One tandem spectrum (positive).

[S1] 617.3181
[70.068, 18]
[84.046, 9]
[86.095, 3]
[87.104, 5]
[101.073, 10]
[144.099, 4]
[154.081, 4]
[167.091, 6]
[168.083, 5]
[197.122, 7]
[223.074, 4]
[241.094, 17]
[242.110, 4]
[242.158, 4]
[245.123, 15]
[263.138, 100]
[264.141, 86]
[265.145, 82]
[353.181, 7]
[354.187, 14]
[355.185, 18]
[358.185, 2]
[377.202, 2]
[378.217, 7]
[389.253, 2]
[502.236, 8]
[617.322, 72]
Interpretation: Ion C30H43N6O8+, likely [M+H]+ of C30H42N6O8; structure open. The selected precursor is its M+2 isotope peak. Confidence 0.79. RT 894 s.

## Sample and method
Source given for the study: vinegar
Instrument: Agilent 5977B,  TripleTOF5600
Material: commercial vinegar
Project: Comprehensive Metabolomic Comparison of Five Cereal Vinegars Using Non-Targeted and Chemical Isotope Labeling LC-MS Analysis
Tags: GC-MS, LC-MS
Accession: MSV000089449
